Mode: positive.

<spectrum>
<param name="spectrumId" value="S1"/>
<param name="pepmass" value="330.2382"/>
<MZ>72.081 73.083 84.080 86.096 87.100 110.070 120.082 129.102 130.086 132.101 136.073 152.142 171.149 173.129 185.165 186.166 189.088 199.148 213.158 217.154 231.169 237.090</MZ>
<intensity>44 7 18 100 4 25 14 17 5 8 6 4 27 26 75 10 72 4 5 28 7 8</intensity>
<assignment>"C4H10N+" "" "C5H10N+" "C5H12N+" "" "" "" "C6H13N2O+" "C6H12NO2+" "C6H14NO2+" "" "" "C9H19N2O+" "" "C10H21N2O+" "" "" "C15H19+" "C11H21N2O2+" "C10H21N2O3+" "C11H23N2O3+" ""</assignment>
</spectrum>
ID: Ion C16H32N3O4+, likely [M+H]+ of C16H31N3O4; structure open. It comes off at 2.9 min.
Candidates for C16H31N3O4 [M+H]+, with the chance of each: Leu-Val-Val, CC(C)CC(N)C(=O)NC(C(=O)NC(C(=O)O)C(C)C)C(C)C 0.11 | Ile-Val-Val, CCC(C)C(N)C(=O)NC(C(=O)NC(C(=O)O)C(C)C)C(C)C 0.05 | Val-Ile-Val, CCC(C)C(NC(=O)C(N)C(C)C)C(=O)NC(C(=O)O)C(C)C 0.05 | Val-Leu-Val, CC(C)CC(NC(=O)C(N)C(C)C)C(=O)NC(C(=O)O)C(C)C 0.03 | other 0.76

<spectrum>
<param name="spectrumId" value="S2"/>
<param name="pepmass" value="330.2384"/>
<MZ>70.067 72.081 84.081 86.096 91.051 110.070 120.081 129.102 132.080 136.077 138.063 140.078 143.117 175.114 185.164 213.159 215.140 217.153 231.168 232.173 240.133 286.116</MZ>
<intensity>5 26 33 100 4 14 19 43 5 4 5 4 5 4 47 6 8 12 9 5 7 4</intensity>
<assignment>"" "C4H10N+" "C5H10N+" "C5H12N+" "" "C5H8N3+" "" "C6H13N2O+" "C9H10N+" "" "" "" "C7H15N2O+" "" "C10H21N2O+" "C11H21N2O2+" "" "C10H21N2O3+" "" "" "" ""</assignment>
</spectrum>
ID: Ion C16H32N3O4+, likely [M+H]+ of C16H31N3O4; structure open. It comes off at 2.8 min.
Candidates for C16H31N3O4 [M+H]+, with the chance of each: Leu-Val-Val, CC(C)CC(N)C(=O)NC(C(=O)NC(C(=O)O)C(C)C)C(C)C 0.11 | Ile-Val-Val, CCC(C)C(N)C(=O)NC(C(=O)NC(C(=O)O)C(C)C)C(C)C 0.05 | Val-Ile-Val, CCC(C)C(NC(=O)C(N)C(C)C)C(=O)NC(C(=O)O)C(C)C 0.05 | Val-Leu-Val, CC(C)CC(NC(=O)C(N)C(C)C)C(=O)NC(C(=O)O)C(C)C 0.03 | other 0.76

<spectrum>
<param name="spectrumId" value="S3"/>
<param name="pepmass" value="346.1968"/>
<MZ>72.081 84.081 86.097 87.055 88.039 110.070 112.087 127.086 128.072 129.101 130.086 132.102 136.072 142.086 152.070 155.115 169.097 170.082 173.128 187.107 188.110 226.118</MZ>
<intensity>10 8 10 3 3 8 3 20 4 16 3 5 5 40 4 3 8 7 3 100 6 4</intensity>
<assignment>"C4H10N+" "C5H10N+" "" "" "" "C5H8N3+" "" "C6H11N2O+" "" "C6H13N2O+" "" "C6H14NO2+" "" "C7H12NO2+" "" "" "C8H13N2O2+" "" "" "C8H15N2O3+" "" "C10H16N3O3+"</assignment>
</spectrum>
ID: [M+H]+ of C15H27N3O6; a weak lead is Asp-Val-Leu, CC(C)CC(NC(=O)C(NC(=O)C(N)CC(=O)O)C(C)C)C(=O)O or something close to it. Likely class: Polypeptides. It comes off at 2.5 min.
Candidates for C15H27N3O6 [M+H]+, with the chance of each: Asp-Val-Leu, CC(C)CC(NC(=O)C(NC(=O)C(N)CC(=O)O)C(C)C)C(=O)O 0.17 | Asp-Val-Ile, CCC(C)C(NC(=O)C(NC(=O)C(N)CC(=O)O)C(C)C)C(=O)O 0.08 | other 0.75

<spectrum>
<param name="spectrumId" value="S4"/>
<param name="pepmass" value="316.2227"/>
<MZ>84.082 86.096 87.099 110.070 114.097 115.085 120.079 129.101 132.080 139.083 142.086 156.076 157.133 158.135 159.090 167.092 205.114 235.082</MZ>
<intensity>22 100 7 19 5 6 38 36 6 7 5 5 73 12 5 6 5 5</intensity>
<assignment>"" "C5H12N+" "" "C5H8N3+" "" "C5H11N2O+" "" "" "C9H10N+" "" "C7H12NO2+" "C6H10N3O2+" "C8H17N2O+" "" "C10H11N2+" "" "" ""</assignment>
</spectrum>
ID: Ion C15H30N3O4+, likely [M+H]+ of C15H29N3O4; structure open. This scan alone may not settle the call. It comes off at 2.9 min.

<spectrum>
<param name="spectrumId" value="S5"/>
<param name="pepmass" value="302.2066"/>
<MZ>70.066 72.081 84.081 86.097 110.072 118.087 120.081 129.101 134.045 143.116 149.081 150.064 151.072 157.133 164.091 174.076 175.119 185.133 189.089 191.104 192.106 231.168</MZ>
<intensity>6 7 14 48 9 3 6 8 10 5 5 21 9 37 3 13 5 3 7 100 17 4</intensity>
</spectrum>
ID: Tentative composition C14H28N3O4+. This spectrum alone may not be enough to confirm it. It comes off at 2.5 min.

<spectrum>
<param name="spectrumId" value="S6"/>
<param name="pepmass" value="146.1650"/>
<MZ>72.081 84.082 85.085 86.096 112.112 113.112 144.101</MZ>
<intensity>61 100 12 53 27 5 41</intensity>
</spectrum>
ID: spermidine, NCCCCNCCCN; C7H19N3, [M+H]+. No standard was run. Much of the strong signal is not assigned to this ion. It comes off at 0.3 min.

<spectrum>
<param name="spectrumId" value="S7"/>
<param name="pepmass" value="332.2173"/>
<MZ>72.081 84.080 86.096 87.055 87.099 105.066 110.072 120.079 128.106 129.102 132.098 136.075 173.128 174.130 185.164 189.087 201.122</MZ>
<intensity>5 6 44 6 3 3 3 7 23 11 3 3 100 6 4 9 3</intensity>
<assignment>"C4H10N+" "C5H10N+" "C5H12N+" "C3H7N2O+" "" "" "" "" "C7H14NO+" "C6H13N2O+" "" "" "C8H17N2O2+" "" "C10H21N2O+" "C7H13N2O4+" ""</assignment>
</spectrum>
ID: [M+H]+ of C15H29N3O5; a weak lead is Ser-Ile-Leu, CCC(C)C(NC(=O)C(N)CO)C(=O)NC(CC(C)C)C(=O)O or something close to it. Likely class: Carboxylic acids and derivatives. It comes off at 2.9 min.
Candidates for C15H29N3O5 [M+H]+, with the chance of each: Ser-Ile-Ile, CCC(C)C(NC(=O)C(NC(=O)C(N)CO)C(C)CC)C(=O)O 0.16 | Ser-Ile-Leu, CCC(C)C(NC(=O)C(N)CO)C(=O)NC(CC(C)C)C(=O)O 0.10 | Ser-Leu-Leu, CC(C)CC(NC(=O)C(CC(C)C)NC(=O)C(N)CO)C(=O)O 0.04 | Ser-Leu-Ile, CCC(C)C(NC(=O)C(CC(C)C)NC(=O)C(N)CO)C(=O)O 0.04 | other 0.66

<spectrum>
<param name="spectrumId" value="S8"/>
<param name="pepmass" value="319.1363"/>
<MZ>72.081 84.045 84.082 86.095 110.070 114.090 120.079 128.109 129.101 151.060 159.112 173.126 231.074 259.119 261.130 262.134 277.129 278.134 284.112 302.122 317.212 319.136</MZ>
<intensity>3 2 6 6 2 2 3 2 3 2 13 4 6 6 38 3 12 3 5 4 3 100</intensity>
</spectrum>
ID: Small ions: 159.112 C7H15N2O2+, 110.070 C5H8N3+, 72.081 C4H10N+. No confident formula. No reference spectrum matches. It comes off at 2.2 min.

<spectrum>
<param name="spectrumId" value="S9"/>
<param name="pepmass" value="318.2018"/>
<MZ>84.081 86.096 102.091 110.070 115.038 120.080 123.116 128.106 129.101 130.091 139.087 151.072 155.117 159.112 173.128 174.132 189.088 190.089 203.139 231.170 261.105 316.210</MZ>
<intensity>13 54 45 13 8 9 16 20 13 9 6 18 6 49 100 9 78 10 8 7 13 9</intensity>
<assignment>"C5H10N+" "C5H12N+" "C5H12NO+" "C5H8N3+" "C5H7O3+" "" "C9H15+" "C7H14NO+" "C6H13N2O+" "" "C7H11N2O+" "C4H11N2O4+" "C8H15N2O+" "C7H15N2O2+" "C8H17N2O2+" "" "" "" "C9H19N2O3+" "C11H23N2O3+" "" ""</assignment>
</spectrum>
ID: Ion C14H28N3O5+, likely [M+H]+ of C14H27N3O5; structure open. This scan alone may not settle the call. It comes off at 2.4 min.
Candidates for C14H27N3O5 [M+H]+, with the chance of each: Ser-Val-Leu, CC(C)CC(NC(=O)C(NC(=O)C(N)CO)C(C)C)C(=O)O 0.07 | Ser-Val-Ile, CCC(C)C(NC(=O)C(NC(=O)C(N)CO)C(C)C)C(=O)O 0.05 | Ser-Leu-Val, CC(C)CC(NC(=O)C(N)CO)C(=O)NC(C(=O)O)C(C)C 0.03 | other 0.85

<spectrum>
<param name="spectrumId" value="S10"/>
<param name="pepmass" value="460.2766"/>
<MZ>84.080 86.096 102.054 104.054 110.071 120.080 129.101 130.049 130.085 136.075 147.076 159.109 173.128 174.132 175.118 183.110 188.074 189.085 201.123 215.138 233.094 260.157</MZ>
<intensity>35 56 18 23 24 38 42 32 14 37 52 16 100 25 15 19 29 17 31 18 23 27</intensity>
<assignment>"C5H10N+" "C5H12N+" "C4H8NO2+" "" "C5H8N3+" "" "C6H13N2O+" "C5H8NO3+" "C6H12NO2+" "C8H10NO+" "C5H11N2O3+" "" "C8H17N2O2+" "" "C6H15N4O2+" "" "" "" "C9H17N2O3+" "C10H19N2O3+" "C15H11N3+•" ""</assignment>
</spectrum>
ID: Ion C20H38N5O7+, likely [M+H]+ of C20H37N5O7; structure open. It comes off at 2.8 min.

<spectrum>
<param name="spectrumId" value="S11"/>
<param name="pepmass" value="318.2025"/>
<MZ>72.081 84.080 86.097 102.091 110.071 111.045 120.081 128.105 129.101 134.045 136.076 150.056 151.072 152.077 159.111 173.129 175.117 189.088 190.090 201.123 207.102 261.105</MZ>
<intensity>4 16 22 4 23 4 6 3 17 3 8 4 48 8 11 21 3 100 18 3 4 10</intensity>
<assignment>"C4H10N+" "C5H10N+" "C5H12N+" "C5H12NO+" "C5H8N3+" "" "" "" "C6H13N2O+" "" "" "" "C7H9N3O+•" "" "" "C8H17N2O2+" "" "" "" "" "" ""</assignment>
</spectrum>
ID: Ion C14H28N3O5+, likely [M+H]+ of C14H27N3O5; structure open. This scan alone may not settle the call. It comes off at 2.4 min.
Candidates for C14H27N3O5 [M+H]+, with the chance of each: Ser-Val-Leu, CC(C)CC(NC(=O)C(NC(=O)C(N)CO)C(C)C)C(=O)O 0.07 | Ser-Val-Ile, CCC(C)C(NC(=O)C(NC(=O)C(N)CO)C(C)C)C(=O)O 0.05 | Ser-Leu-Val, CC(C)CC(NC(=O)C(N)CO)C(=O)NC(C(=O)O)C(C)C 0.03 | other 0.85

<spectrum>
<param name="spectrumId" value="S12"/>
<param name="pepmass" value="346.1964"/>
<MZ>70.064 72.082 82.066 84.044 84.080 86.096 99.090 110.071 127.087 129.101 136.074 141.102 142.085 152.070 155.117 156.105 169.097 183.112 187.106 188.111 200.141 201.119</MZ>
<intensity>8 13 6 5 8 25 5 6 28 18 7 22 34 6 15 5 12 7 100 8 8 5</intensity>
<assignment>"" "" "C5H8N+" "C4H6NO+" "C5H10N+" "C5H12N+" "C5H11N2+" "C5H8N3+" "C6H11N2O+" "C6H13N2O+" "" "C7H13N2O+" "C7H12NO2+" "C8H10NO2+" "C8H15N2O+" "" "C8H13N2O2+" "C9H15N2O2+" "" "" "" ""</assignment>
</spectrum>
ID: Ion C15H28N3O6+, likely [M+H]+ of C15H27N3O6; structure open. Likely class: Polypeptides. It comes off at 2.4 min.

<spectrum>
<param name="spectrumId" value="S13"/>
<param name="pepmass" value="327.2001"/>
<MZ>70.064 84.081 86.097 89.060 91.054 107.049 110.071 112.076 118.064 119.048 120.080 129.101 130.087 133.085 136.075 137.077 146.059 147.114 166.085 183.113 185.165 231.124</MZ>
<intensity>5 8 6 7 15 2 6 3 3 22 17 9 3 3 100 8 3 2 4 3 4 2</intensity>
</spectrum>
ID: Small ions: 110.071 C5H8N3+, 91.054 C7H7+, 89.060 C4H9O2+, 86.097 C5H12N+, 84.081 C5H10N+, 70.064 C4H8N+. No confident formula. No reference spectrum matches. It comes off at 2.6 min.

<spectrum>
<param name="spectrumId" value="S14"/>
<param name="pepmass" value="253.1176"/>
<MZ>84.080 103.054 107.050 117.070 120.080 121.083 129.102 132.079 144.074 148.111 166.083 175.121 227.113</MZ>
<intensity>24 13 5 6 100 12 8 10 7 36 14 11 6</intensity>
<assignment>"C5H10N+" "C8H7+" "" "C9H9+" "" "" "C6H13N2O+" "" "" "C10H14N+" "" "C11H15N2+" ""</assignment>
</spectrum>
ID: [M+H]+ of C12H16N2O4; a weak lead is Ser-phe, NC(CO)C(=O)NC(Cc1ccccc1)C(=O)O or something close to it. Likely class: Carboxylic acids and derivatives. It comes off at 0.8 min.
Candidates for C12H16N2O4 [M+H]+, with the chance of each: Ser-phe, NC(CO)C(=O)NC(Cc1ccccc1)C(=O)O 0.39 | H-Phe-Ser-OH, NC(Cc1ccccc1)C(=O)NC(CO)C(=O)O 0.03 | other 0.58

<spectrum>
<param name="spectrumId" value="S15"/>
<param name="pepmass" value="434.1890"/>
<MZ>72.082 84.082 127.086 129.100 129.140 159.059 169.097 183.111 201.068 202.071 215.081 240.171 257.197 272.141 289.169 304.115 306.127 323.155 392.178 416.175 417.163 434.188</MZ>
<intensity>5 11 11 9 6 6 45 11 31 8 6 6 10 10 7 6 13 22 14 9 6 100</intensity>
<assignment>"" "" "C6H11N2O+" "" "" "C6H11N2OS+" "C8H13N2O2+" "C9H15N2O2+" "C8H13N2O2S+" "" "C12H11N2O2+" "" "" "C12H22N3O2S+" "C12H25N4O2S+" "C12H22N3O2S2+" "C15H20N3O2S+" "C12H27N4O2S2+" "C15H30N5O3S2+" "" "" "precursor"</assignment>
</spectrum>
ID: Ion C17H32N5O4S2+, likely [M+H]+ of C17H31N5O4S2; structure open. This scan alone may not settle the call. It comes off at 0.4 min.

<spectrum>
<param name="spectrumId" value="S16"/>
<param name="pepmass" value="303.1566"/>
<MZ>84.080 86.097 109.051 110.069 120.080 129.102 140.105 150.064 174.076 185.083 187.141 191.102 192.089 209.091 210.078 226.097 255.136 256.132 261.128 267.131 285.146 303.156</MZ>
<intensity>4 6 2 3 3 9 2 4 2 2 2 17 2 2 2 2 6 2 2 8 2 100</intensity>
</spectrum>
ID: Tentative composition C14H19N6O2+. This scan alone may not settle the call. It comes off at 0.7 min.

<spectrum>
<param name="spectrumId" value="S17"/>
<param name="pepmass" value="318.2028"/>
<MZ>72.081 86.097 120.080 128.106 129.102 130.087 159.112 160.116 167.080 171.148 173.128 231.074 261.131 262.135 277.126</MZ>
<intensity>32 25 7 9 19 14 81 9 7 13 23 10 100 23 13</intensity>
<assignment>"C4H10N+" "C5H12N+" "" "C7H14NO+" "C6H13N2O+" "" "C7H15N2O2+" "" "C8H11N2O2+" "C9H19N2O+" "C8H17N2O2+" "" "" "" ""</assignment>
</spectrum>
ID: Ion C14H28N3O5+, likely [M+H]+ of C14H27N3O5; structure open. Likely class: Carboxylic acids and derivatives. This scan alone may not settle the call. It comes off at 2.2 min.
Candidates for C14H27N3O5 [M+H]+, with the chance of each: Ser-Val-Leu, CC(C)CC(NC(=O)C(NC(=O)C(N)CO)C(C)C)C(=O)O 0.13 | Ser-Val-Ile, CCC(C)C(NC(=O)C(NC(=O)C(N)CO)C(C)C)C(=O)O 0.06 | other 0.81

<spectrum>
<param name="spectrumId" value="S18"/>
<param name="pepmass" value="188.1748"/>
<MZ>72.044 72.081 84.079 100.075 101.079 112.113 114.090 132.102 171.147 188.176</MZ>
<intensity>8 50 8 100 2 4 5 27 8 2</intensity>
<assignment>"C3H6NO+" "C4H10N+" "" "C5H10NO+" "" "" "C6H12NO+" "" "" "precursor"</assignment>
</spectrum>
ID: [M+H]+ of C9H21N3O, probably N1-Acetylspermidine, CC(=O)NCCCNCCCCN. Likely class: Carboximidic acids and derivatives. It comes off at 0.3 min.
Candidates for C9H21N3O [M+H]+, with the chance of each: N1-Acetylspermidine, CC(=O)NCCCNCCCCN 0.85 | other 0.15

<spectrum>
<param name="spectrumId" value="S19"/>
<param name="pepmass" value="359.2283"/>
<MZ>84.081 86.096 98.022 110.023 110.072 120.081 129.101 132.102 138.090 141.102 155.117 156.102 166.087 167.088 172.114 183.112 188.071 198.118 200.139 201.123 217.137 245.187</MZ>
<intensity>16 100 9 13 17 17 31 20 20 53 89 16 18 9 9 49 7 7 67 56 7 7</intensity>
<assignment>"C5H10N+" "C5H12N+" "C4H4NO2+" "C5H4NO2+" "C5H8N3+" "" "C6H13N2O+" "C6H14NO2+" "C8H12NO+" "C7H13N2O+" "C8H15N2O+" "C8H14NO2+" "" "" "" "C9H15N2O2+" "C11H10NO2+" "" "C9H18N3O2+" "C9H17N2O3+" "" ""</assignment>
</spectrum>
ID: [M+H]+ of C16H30N4O5; a weak lead is Asn-Leu-Ile, CCC(C)C(NC(=O)C(CC(C)C)NC(=O)C(N)CC(N)=O)C(=O)O or something close to it. Likely class: Polypeptides. It comes off at 3.0 min.

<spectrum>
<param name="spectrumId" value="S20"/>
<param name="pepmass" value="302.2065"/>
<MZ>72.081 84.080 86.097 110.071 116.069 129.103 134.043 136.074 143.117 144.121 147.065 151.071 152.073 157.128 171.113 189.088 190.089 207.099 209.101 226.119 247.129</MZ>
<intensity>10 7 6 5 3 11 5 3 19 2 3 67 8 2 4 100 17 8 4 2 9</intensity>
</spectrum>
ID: Tentative composition C14H28N3O4+. This spectrum alone may not be enough to confirm it. It comes off at 2.3 min.

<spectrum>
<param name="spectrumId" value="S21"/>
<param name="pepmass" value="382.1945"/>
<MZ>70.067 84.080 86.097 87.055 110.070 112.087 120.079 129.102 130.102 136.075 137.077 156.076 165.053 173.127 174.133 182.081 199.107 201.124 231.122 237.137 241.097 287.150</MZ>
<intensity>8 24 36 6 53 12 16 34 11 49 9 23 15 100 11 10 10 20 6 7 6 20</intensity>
<assignment>"" "C5H10N+" "C5H12N+" "C3H7N2O+" "C5H8N3+" "C5H10N3+" "" "C6H13N2O+" "" "C8H10NO+" "" "C6H10N3O2+" "C7H7N3O2+•" "C8H17N2O2+" "" "C9H12NO3+" "C9H15N2O3+" "" "C11H19O5+" "C16H17N2+" "" "C17H21NO3+•"</assignment>
</spectrum>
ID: [M+H]+ of C18H27N3O6; a weak lead is Leu-Tyr-Ser, CC(C)CC(N)C(=O)NC(Cc1ccc(O)cc1)C(=O)NC(CO)C(=O)O or something close to it. It comes off at 2.6 min.

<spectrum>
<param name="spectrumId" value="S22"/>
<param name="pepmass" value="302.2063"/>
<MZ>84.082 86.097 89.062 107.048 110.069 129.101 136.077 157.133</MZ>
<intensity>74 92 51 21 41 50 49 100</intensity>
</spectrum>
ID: Tentative composition C14H28N3O4+. This spectrum alone may not be enough to confirm it. It comes off at 2.3 min.

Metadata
Organism or sample type: Homo sapiens
Instrument: maXis
Preparation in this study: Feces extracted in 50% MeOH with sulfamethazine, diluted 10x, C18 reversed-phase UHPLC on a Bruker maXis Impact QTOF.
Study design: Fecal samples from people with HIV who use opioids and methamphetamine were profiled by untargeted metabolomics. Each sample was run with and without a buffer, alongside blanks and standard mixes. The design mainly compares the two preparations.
Run details: treatment: with buffer; material: feces; extract: 50% methanol; method: C18 RP-UHPLC, Bruker maXis Impact; clinical group: HIV infection with opioid and methamphetamine addiction
Data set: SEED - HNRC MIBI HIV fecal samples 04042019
